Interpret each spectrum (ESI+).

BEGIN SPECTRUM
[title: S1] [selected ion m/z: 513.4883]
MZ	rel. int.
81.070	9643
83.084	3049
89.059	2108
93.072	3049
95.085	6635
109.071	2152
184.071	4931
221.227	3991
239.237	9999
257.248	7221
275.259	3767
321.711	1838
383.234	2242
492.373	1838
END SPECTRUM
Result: Possibly a dimer of the ion at 257.248. Tentative formulas, best first: C32H65O4+ 0.72. The first would be C32H64O4 as [M+H]+. If C32H65O4+: assigned ions: 275.259 C16H35O3+, 257.248 C16H33O2+, 239.237 C16H31O+, 221.227 C16H29+, 95.085 C7H11+, 83.084 C6H11+, 81.070 C6H9+. tR 4.2 min.

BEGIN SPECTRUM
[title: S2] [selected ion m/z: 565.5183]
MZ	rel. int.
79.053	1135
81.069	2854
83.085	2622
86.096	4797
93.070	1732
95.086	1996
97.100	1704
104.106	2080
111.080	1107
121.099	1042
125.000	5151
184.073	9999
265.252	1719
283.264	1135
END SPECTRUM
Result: Fragments with one fitting formula: 104.106 C5H14NO+, 97.100 C7H13+, 95.086 C7H11+, 93.070 C7H9+, 86.096 C5H12N+, 83.085 C6H11+, 81.069 C6H9+. Commonly read as 104.106 (choline), though other structures fit. tR 4.3 min.

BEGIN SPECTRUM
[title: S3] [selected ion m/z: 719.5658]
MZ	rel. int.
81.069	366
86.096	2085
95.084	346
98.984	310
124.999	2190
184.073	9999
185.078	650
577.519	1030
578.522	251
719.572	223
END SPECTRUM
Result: Likely formula C39H79N2O7P ([M+H]+, ion C39H80N2O7P+). tR 5.2 min.
Peak assignments: 86.096 C5H12N+ | 719.572 C39H80N2O7P+ (precursor)

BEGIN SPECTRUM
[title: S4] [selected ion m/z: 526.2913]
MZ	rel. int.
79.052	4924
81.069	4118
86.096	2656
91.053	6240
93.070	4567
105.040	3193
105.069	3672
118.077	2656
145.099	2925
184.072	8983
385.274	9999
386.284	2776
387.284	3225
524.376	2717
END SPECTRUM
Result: Tentative composition C27H45NO7P+. tR 5.3 min.
Peak assignments: 81.069 C6H9+ | 86.096 C5H12N+ | 91.053 C7H7+ | 93.070 C7H9+ | 105.069 C8H9+ | 145.099 C11H13+ | 385.274 C25H37O3+ | 387.284 C25H39O3+

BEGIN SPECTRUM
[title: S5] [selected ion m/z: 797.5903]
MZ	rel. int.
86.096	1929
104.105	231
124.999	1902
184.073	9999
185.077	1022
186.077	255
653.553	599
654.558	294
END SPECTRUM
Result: Tentative composition C45H83NO8P+. tR 5.9 min.

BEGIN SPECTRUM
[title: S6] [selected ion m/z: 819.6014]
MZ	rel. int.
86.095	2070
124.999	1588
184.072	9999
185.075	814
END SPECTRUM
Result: Tentative composition C47H84N2O7P+. Another ion of the same compound would help confirm this. tR 5.9 min.
Peak assignments: 86.095 C5H12N+

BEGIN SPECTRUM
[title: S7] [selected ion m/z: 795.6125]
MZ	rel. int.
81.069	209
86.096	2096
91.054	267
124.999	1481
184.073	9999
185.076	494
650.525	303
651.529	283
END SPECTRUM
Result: Likely the lipid PC O-38:5 (C46H84NO7P, [M+H]+). The selected precursor is its M+1 isotope peak. tR 6.0 min.

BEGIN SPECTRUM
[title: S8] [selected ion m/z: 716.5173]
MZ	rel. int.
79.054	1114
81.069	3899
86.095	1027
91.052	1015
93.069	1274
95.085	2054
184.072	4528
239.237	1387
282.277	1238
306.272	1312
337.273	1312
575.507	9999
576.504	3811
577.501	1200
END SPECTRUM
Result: Composition C39H75NO8P+; not identified further. Likely class: Glycerophospholipids. tR 6.3 min.
Peak assignments: 79.054 C6H7+ | 81.069 C6H9+ | 86.095 C5H12N+ | 93.069 C7H9+ | 95.085 C7H11+ | 239.237 C16H31O+ | 282.277 C18H36NO+ | 337.273 C21H37O3+ | 576.504 C33H71NO4P+

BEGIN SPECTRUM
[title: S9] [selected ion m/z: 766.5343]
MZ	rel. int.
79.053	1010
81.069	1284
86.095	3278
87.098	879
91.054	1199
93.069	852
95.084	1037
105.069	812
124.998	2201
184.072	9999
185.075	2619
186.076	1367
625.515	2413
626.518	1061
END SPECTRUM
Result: Composition C43H77NO8P+; not identified further. Likely class: Glycerophospholipids. A better scan would help confirm this. tR 6.3 min.
Peak assignments: 79.053 C6H7+ | 81.069 C6H9+ | 86.095 C5H12N+ | 91.054 C7H7+ | 93.069 C7H9+ | 95.084 C7H11+ | 105.069 C8H9+ | 625.515 C41H69O4+

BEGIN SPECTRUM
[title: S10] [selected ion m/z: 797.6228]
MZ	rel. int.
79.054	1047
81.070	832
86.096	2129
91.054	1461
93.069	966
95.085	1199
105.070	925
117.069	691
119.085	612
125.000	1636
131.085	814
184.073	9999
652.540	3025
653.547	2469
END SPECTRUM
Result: Tentative composition C45H86N2O7P+. Another ion of the same compound would help confirm this. tR 6.9 min.
Peak assignments: 79.054 C6H7+ | 81.070 C6H9+ | 86.096 C5H12N+ | 91.054 C7H7+ | 93.069 C7H9+ | 95.085 C7H11+ | 105.070 C8H9+ | 117.069 C9H9+ | 119.085 C9H11+ | 131.085 C10H11+ | 652.540 C39H75NO4P+

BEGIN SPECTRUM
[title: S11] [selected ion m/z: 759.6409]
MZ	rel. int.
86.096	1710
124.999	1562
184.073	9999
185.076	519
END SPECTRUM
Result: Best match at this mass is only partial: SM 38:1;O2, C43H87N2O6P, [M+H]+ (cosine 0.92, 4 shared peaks). Tentative formulas, best first: C43H88N2O6P+ 0.08. Fragments with one fitting formula: 86.096 C5H12N+. tR 7.6 min.

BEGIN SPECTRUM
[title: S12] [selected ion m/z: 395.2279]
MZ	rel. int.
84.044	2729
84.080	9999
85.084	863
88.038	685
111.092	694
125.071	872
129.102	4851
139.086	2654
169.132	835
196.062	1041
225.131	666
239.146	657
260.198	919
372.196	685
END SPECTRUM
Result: Fragments with one fitting formula: 111.092 C6H11N2+, 88.038 C3H6NO2+, 84.080 C5H10N+, 84.044 C4H6NO+. Commonly read as 84.080 (lysine or pipecolate immonium), 84.044 (glutamate or glutamine fragment), though other structures fit. tR 9.0 min.

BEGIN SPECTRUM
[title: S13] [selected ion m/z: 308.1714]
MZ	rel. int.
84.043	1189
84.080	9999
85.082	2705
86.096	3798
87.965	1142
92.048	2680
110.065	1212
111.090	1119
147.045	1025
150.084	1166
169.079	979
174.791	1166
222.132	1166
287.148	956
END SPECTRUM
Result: Fragments with one fitting formula: 86.096 C5H12N+, 84.080 C5H10N+. Commonly read as 86.096 (leucine or isoleucine immonium), 84.080 (lysine or pipecolate immonium), though other structures fit. tR 9.0 min.

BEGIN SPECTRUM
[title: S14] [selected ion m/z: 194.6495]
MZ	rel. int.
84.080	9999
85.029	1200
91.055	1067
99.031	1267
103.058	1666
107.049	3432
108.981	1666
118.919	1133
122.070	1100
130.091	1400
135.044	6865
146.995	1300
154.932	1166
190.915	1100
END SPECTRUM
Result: Not annotated. tR 9.3 min.

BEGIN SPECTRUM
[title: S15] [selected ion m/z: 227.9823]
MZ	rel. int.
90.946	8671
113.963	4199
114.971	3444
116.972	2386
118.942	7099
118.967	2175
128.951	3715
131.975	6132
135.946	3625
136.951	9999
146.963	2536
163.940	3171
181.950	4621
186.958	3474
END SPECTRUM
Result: Reads as inorganic or metal-containing ion. tR 10.2 min.

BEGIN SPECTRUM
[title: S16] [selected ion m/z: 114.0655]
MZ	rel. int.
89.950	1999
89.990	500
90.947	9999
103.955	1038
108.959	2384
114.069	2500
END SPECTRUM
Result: Tentative composition C4H8N3O+. Some main peaks are unassigned, so the spectrum may be mixed. tR 10.4 min.

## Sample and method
Source: Mus musculus
Instrument: maXis
Preparation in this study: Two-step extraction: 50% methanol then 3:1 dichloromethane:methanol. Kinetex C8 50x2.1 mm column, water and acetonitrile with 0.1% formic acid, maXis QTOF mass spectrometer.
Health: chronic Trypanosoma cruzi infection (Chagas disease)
Material: heart tissue
Title: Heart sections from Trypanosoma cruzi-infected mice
